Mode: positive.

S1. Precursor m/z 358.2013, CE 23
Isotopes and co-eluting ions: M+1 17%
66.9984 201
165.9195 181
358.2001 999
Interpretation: Composition C21H28NO4+; not identified further. This scan alone may not settle the call. Eluted at 20.0 min.

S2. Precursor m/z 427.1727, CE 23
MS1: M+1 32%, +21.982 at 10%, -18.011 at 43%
52.0522 12
57.0699 19 C4H9+
65.9093 13
71.0856 14 C5H11+
81.0698 36 C6H9+
93.0566 12
95.0856 15 C7H11+
127.1115 17 C8H15O+
177.1953 12
210.7859 11
267.8504 14
427.1723 999 precursor
Interpretation: Tentative composition C22H28NaO7+. Estimated probability 0.51. Eluted at 20.0 min.
Possible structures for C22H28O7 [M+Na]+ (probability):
- 0.14 Delitzchianone A, CCCCCCCC1(O)CC2=C(CO1)C(=O)c1c(cc(OC)c(OC)c1O)C2=O
- 0.86 none of these

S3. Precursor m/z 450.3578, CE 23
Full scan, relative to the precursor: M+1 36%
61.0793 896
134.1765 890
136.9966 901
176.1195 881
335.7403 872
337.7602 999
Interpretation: Tentative composition C27H48NO4+. This scan alone may not settle the call. Much of the strong signal is not assigned to this ion. Eluted at 20.0 min.

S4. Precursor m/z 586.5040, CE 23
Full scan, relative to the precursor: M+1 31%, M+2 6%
78.0458 207 C6H6+•
89.0598 999
133.0861 865
177.1123 605
202.0894 434
243.2307 294
267.2250 229
397.3331 713
415.2544 250
425.3637 689 C26H49O4+ (C8H19NO2 lost)
442.3030 208
470.3391 295
569.4265 731
Interpretation: Tentative composition C34H68NO6+. Eluted at 20.0 min.

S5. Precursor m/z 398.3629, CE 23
57.0699 256 C4H9+
58.0731 44
71.0856 70 C5H11+
81.0699 174 C6H9+
82.0729 57
85.1010 61 C6H13+
95.0855 60 C7H11+
99.0804 60 C6H11O+
109.1012 51 C8H13+
116.1070 501 C6H14NO+
127.1116 339 C8H15O+
128.1150 76
134.1175 678 C6H16NO2+
155.1430 239 C10H19O+
156.1465 88
323.2943 114 C21H39O2+ (C3H9NO lost)
380.3519 603 C24H46NO2+ (H2O lost)
398.3631 999 precursor
Interpretation: Tentatively the lipid FA 18:1 amide of diisopropanolamine (C24H47NO3, [M+H]+). Estimated probability 0.56. The spectrum may be mixed. Eluted at 20.0 min.

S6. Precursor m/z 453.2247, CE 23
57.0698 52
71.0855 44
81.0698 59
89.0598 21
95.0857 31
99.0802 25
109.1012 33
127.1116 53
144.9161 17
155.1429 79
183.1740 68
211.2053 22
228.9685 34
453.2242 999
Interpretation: Tentative formulas, best first: C20H38O9P+ (95% of fragment height); C25H34NaO6+ (88% of fragment height). If right, neutral C20H37O9P, [M+H]+. Assuming C20H38O9P+: main product ions: 211.2053 C14H27O+, 183.1740 C12H23O+, 155.1429 C10H19O+, 127.1116 C8H15O+, 109.1012 C8H13+, 99.0802 C6H11O+, 95.0857 C7H11+, 89.0598 C4H9O2+, 81.0698 C6H9+, 71.0855 C5H11+, 57.0698 C4H9+. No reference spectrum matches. The spectrum may be mixed. Eluted at 20.1 min.

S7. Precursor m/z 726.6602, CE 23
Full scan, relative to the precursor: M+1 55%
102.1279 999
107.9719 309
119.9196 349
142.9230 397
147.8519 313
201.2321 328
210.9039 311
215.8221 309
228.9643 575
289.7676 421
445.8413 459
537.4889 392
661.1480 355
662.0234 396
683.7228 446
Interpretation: Tentative composition C44H88NO6+. Eluted at 20.1 min.

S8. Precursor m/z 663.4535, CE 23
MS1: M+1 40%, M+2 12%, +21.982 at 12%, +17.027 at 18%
380.3525 110
381.3566 94
495.2652 215 C30H40O4P+ (C12H24 lost)
551.3281 814 C34H48O4P+ (C8H16 lost)
607.3903 999 C38H56O4P+ (C4H8 lost)
608.3950 40
663.4516 352 precursor
Interpretation: Likely Tris(2,4-di-tert-butylphenyl)phosphate, CC(C)(C)c1ccc(OP(=O)(Oc2ccc(C(C)(C)C)cc2C(C)(C)C)Oc2ccc(C(C)(C)C)cc2C(C)(C)C)c(C(C)(C)C)c1 (C42H63O4P, [M+H]+). Class: Organic phosphoric acids and derivatives. Estimated probability 0.78. Eluted at 20.1 min.
Possible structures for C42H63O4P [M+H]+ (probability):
- 0.78 Tris(2,4-di-tert-butylphenyl)phosphate, CC(C)(C)c1ccc(OP(=O)(Oc2ccc(C(C)(C)C)cc2C(C)(C)C)Oc2ccc(C(C)(C)C)cc2C(C)(C)C)c(C(C)(C)C)c1
- 0.22 none of these

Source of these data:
Organism: Homo sapiens
Instrument: Thermo Orbitrap Exploris 240
Time: 48 hours post infection
Treatment: mock infection
Material: cultured fibroblast cells
Strain: HFF-hTERT fibroblasts
Run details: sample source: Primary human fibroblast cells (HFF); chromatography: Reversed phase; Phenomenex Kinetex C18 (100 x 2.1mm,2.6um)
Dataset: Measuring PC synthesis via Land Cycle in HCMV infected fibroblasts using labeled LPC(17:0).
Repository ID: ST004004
